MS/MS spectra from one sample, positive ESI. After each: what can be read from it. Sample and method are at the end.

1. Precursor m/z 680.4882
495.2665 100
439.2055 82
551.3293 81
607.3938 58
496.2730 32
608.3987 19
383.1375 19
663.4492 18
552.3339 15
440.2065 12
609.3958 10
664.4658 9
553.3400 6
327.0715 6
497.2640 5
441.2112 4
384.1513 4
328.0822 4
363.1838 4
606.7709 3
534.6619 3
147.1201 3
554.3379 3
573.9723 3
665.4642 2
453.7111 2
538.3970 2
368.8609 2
[M+NH4]+ of C42H63O4P, probably Tris(2,4-di-tert-butylphenyl)phosphate, CC(C)(C)c1ccc(OP(=O)(Oc2ccc(C(C)(C)C)cc2C(C)(C)C)Oc2ccc(C(C)(C)C)cc2C(C)(C)C)c(C(C)(C)C)c1. Likely class: Organic phosphoric acids and derivatives. Estimated probability 0.84. Eluted at 509 s.
Chance of each structure for C42H63O4P [M+NH4]+: Tris(2,4-di-tert-butylphenyl)phosphate, CC(C)(C)c1ccc(OP(=O)(Oc2ccc(C(C)(C)C)cc2C(C)(C)C)Oc2ccc(C(C)(C)C)cc2C(C)(C)C)c(C(C)(C)C)c1 0.84; none of these 0.16
Fragment ions: 383.1375 C22H24O4P+; 439.2055 C26H32O4P+; 495.2665 C30H40O4P+; 551.3293 C34H48O4P+; 607.3938 C38H56O4P+ loss of C4H11N; 663.4492 C42H64O4P+ loss of NH3

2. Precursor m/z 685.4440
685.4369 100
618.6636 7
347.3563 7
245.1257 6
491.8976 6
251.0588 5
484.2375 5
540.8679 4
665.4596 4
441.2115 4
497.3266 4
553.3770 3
Best ion formula, uncertain: C42H63NaO4P+. This ion alone may not settle the call. Eluted at 516 s.

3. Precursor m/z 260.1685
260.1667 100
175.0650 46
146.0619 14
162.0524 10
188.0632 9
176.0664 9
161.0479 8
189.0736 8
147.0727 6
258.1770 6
Probably not a sample metabolite as such: calcium adduct ion, CaC15H26N+. A better scan would help confirm this. Estimated probability 0.70. Eluted at 497 s.

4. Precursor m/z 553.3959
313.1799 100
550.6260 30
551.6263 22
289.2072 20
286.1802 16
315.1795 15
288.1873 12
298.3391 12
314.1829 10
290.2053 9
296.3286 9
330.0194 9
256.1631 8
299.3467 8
Best ion formula, uncertain: C30H58NaO5S+. A better scan would help confirm this. Eluted at 455 s.

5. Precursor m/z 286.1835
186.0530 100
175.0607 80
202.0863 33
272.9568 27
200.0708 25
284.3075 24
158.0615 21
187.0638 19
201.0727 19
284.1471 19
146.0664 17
Best ion formula, uncertain: C18H24NO2+. Estimated probability 0.74. Eluted at 495 s.
Fragment ions: 158.0615 C10H8NO+; 186.0530 C11H8NO2+; 200.0708 C12H10NO2+ loss of C6H14; 202.0863 C12H12NO2+ loss of C6H12

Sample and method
Organism: Pseudomonas aeruginosa
Mass spectrometer: microTOF LC
Genotype: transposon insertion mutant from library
Strain: PA14
Extract: ethyl acetate/methanol
Title: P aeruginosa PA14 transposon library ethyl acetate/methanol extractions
Keywords: proteomics
